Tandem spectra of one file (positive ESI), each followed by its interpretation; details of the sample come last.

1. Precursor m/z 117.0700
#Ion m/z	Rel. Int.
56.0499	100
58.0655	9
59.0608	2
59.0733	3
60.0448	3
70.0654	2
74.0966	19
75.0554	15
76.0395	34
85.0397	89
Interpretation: Not annotated. Elutes at 11.2 min.

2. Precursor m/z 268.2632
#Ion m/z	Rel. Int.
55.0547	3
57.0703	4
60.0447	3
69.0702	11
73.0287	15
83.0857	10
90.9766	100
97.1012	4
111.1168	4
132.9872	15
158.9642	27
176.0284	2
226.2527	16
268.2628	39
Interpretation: Best ion formula, uncertain: C17H34NO+. The call may need more than this one scan. Much of the strong signal is not assigned to this ion. Elutes at 11.2 min.

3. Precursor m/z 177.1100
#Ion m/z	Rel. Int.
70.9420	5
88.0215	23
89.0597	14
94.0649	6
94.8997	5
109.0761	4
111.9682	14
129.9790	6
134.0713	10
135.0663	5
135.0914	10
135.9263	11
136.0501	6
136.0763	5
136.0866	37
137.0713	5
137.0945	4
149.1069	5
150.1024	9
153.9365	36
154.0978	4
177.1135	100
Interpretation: Low-mass fragments fit 109.0761 C6H9N2+, 94.0649 C6H8N+. Elutes at 11.0 min.

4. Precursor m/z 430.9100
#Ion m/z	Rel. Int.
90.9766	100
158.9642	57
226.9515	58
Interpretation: Reads as inorganic or metal-containing ion. (p = 0.80). Elutes at 11.2 min.

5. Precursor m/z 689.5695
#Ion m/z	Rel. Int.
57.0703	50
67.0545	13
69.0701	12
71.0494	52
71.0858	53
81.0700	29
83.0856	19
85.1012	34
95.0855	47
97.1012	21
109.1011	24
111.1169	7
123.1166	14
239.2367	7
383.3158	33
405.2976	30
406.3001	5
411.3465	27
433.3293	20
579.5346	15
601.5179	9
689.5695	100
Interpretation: Best ion formula, uncertain: C41H78NaO6+. Elutes at 11.1 min.
Annotated peaks: 57.0703 C4H9+; 67.0545 C5H7+; 69.0701 C5H9+; 71.0494 C4H7O+; 71.0858 C5H11+; 81.0700 C6H9+; 83.0856 C6H11+; 85.1012 C6H13+; 95.0855 C7H11+; 97.1012 C7H13+; 109.1011 C8H13+; 111.1169 C8H15+; 123.1166 C9H15+; 239.2367 C16H31O+; 383.3158 C23H43O4+; 405.2976 C23H42NaO4+; 433.3293 C25H46NaO4+; 689.5695 C41H78NaO6+ (precursor)

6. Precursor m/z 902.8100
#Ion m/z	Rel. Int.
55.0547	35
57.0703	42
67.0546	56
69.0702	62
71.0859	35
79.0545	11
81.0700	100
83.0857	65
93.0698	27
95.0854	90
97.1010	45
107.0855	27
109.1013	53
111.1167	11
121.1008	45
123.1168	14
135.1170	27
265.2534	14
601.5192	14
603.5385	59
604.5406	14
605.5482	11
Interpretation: Low-mass fragments fit 135.1170 C10H15+, 123.1168 C9H15+, 121.1008 C9H13+, 111.1167 C8H15+, 109.1013 C8H13+, 107.0855 C8H11+, 97.1010 C7H13+, 95.0854 C7H11+, 93.0698 C7H9+, 83.0857 C6H11+, 81.0700 C6H9+, 79.0545 C6H7+, 71.0859 C5H11+, 69.0702 C5H9+, 67.0546 C5H7+, 57.0703 C4H9+, 55.0547 C4H7+. Elutes at 11.3 min.

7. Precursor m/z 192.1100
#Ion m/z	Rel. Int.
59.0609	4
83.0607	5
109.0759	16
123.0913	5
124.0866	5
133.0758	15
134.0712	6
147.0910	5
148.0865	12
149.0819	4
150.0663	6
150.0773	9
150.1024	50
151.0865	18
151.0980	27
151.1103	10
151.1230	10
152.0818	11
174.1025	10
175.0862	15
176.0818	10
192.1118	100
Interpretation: Low-mass fragments fit 150.1024 C8H12N3+, 150.0773 C6H8N5+, 148.0865 C8H10N3+, 134.0712 C7H8N3+, 124.0866 C6H10N3+, 123.0913 C7H11N2+, 109.0759 C6H9N2+, 83.0607 C4H7N2+, 59.0609 C2H7N2+. Elutes at 11.1 min.

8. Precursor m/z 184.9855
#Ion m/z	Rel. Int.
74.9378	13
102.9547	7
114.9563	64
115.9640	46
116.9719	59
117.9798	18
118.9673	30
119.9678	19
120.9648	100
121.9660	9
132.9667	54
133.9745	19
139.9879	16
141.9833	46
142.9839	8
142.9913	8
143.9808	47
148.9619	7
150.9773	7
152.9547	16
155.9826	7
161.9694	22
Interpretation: Reads as inorganic or metal-containing ion. (p = 0.80). Elutes at 11.0 min.

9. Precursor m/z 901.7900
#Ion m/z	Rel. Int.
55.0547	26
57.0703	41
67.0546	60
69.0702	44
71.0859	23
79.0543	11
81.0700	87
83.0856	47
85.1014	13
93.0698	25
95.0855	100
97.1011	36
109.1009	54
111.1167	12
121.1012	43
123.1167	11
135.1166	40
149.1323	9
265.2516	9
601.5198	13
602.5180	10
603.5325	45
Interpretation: Best ion formula, uncertain: C57H105O7+. Elutes at 11.3 min.
Annotated peaks: 55.0547 C4H7+; 57.0703 C4H9+; 67.0546 C5H7+; 69.0702 C5H9+; 71.0859 C5H11+; 79.0543 C6H7+; 81.0700 C6H9+; 83.0856 C6H11+; 85.1014 C6H13+; 93.0698 C7H9+; 95.0855 C7H11+; 97.1011 C7H13+; 109.1009 C8H13+; 111.1167 C8H15+; 121.1012 C9H13+; 123.1167 C9H15+; 135.1166 C10H15+; 149.1323 C11H17+; 265.2516 C18H33O+; 601.5198 C39H69O4+; 603.5325 C39H71O4+

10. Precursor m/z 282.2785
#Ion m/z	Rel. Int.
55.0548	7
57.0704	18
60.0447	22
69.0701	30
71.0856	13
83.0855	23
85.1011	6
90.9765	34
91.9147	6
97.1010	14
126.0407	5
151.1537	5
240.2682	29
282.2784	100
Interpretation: Composition C18H36NO+; not identified further. (p = 1.00). Elutes at 11.3 min.
Annotated peaks: 55.0548 C4H7+; 57.0704 C4H9+; 60.0447 C2H6NO+; 69.0701 C5H9+; 71.0856 C5H11+; 83.0855 C6H11+; 85.1011 C6H13+; 97.1010 C7H13+; 240.2682 C16H34N+ (loss of C2H2O); 282.2784 C18H36NO+ (precursor)

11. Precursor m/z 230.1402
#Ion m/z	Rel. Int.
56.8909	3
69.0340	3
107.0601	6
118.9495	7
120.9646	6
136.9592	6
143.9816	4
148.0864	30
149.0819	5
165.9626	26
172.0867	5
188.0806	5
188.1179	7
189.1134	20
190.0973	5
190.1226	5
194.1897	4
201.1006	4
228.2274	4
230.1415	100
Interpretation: Best ion formula, uncertain: C12H16N5+. This scan alone may not settle the call. (p = 0.85). Elutes at 11.0 min.
Annotated peaks: 107.0601 C6H7N2+; 148.0864 C8H10N3+ (loss of C4H6N2); 149.0819 C7H9N4+ (loss of C5H7N); 172.0867 C10H10N3+ (loss of C2H6N2); 188.1179 C11H14N3+ (loss of CH2N2); 189.1134 C10H13N4+ (loss of C2H3N); 201.1006 C10H11N5+•; 230.1415 C12H16N5+ (precursor)

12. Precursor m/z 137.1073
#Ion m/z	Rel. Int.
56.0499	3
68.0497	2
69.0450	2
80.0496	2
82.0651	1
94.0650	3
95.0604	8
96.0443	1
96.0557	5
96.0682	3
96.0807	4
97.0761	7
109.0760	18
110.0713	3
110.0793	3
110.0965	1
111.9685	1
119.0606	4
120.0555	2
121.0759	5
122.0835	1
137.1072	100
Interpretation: Best ion formula, uncertain: C8H13N2+. (p = 0.87). Elutes at 11.1 min.
Structure candidates for C8H12N2 [M+H]+, most likely first: 2,3,5,6-Tetramethylpyrazine, Cc1nc(C)c(C)nc1C, p=0.12; something else, p=0.88
Annotated peaks: 56.0499 C3H6N+ (loss of C5H7N); 68.0497 C4H6N+ (loss of C4H7N); 69.0450 C3H5N2+ (loss of C5H8); 80.0496 C5H6N+ (loss of C3H7N); 82.0651 C5H8N+ (loss of C3H5N); 94.0650 C6H8N+ (loss of C2H5N); 95.0604 C5H7N2+ (loss of C3H6); 96.0807 C6H10N+ (loss of C2H3N); 97.0761 C5H9N2+ (loss of C3H4); 109.0760 C6H9N2+ (loss of C2H4); 110.0965 C7H12N+ (loss of HCN); 121.0759 C7H9N2+ (loss of CH4); 137.1072 C8H13N2+ (precursor)

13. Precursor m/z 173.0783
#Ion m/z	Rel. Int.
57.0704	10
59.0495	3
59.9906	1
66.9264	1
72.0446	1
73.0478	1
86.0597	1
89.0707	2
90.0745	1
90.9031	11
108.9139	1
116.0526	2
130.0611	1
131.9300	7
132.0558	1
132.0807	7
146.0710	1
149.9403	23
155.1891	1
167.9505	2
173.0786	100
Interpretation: Reads as inorganic or metal-containing ion. This scan alone may not settle the call. (p = 0.78). Elutes at 11.0 min.

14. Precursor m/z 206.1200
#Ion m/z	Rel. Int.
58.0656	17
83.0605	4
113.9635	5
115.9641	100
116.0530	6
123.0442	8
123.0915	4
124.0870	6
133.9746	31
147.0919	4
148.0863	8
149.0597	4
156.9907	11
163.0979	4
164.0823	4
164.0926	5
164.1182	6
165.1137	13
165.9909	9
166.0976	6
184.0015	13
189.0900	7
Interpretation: Low-mass fragments fit 58.0656 C3H8N+. Elutes at 11.1 min.

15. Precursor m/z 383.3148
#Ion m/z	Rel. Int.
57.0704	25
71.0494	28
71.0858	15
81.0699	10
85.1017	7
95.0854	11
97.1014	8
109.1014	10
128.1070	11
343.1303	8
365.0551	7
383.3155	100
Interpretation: C23H43O4+; most likely C23H44O5 as [M+H-H2O]+. No structure assigned. Likely class: Glycerolipids. (p = 0.79). Elutes at 11.0 min.
Annotated peaks: 57.0704 C4H9+; 71.0494 C4H7O+; 71.0858 C5H11+; 81.0699 C6H9+; 85.1017 C6H13+; 95.0854 C7H11+; 97.1014 C7H13+; 109.1014 C8H13+; 383.3155 C23H43O4+ (precursor)

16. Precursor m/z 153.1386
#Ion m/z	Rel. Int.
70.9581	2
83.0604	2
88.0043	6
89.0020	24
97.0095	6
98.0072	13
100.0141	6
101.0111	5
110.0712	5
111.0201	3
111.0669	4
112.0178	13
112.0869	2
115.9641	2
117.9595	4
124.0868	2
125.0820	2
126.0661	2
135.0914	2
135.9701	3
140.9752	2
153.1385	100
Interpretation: Composition C9H17N2+; not identified further. This ion alone may not settle the call. Elutes at 11.0 min.

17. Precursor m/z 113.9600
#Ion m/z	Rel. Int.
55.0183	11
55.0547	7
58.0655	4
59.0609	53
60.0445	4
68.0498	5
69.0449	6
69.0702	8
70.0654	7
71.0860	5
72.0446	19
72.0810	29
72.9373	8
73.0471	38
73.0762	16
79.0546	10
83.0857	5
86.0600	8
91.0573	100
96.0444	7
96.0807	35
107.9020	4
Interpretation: No confident match or formula. Elutes at 11.0 min.

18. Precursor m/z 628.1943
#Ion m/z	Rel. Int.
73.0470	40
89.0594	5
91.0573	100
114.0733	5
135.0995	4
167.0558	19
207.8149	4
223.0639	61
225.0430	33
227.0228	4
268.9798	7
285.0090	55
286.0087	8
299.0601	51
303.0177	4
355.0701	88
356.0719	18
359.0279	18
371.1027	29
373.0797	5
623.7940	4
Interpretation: Reads as siloxane background ion. (p = 0.95). Elutes at 11.0 min.

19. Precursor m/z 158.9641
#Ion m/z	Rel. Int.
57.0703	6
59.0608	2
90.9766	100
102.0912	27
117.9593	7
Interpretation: Reads as inorganic or metal-containing ion. (p = 0.80). Elutes at 11.1 min.

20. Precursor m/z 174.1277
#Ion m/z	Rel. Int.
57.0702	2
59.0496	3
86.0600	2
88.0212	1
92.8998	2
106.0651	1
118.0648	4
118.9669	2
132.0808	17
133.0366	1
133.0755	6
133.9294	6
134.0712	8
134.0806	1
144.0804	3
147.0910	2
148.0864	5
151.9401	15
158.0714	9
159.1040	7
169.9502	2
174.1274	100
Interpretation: Composition C12H16N+; not identified further. Elutes at 11.1 min.

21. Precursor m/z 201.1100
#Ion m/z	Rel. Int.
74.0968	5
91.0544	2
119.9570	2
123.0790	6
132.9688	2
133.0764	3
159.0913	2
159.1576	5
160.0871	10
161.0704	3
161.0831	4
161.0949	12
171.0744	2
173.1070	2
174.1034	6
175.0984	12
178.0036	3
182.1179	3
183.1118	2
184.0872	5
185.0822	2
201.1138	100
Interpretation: Low-mass fragments fit 133.0764 C8H9N2+. Elutes at 11.1 min.

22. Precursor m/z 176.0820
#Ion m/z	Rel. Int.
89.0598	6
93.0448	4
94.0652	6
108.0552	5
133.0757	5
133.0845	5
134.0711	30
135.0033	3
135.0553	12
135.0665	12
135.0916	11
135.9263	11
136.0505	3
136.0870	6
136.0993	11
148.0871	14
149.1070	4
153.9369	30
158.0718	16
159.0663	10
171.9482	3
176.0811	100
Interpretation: Composition C9H10N3O+; not identified further. Elutes at 11.0 min.

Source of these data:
Instrument: Q Exactive
Run type: blank
Method: C18 RP-UHPLC positive, Q Exactive
Project: cheese cultures - Jan 2018
Accession: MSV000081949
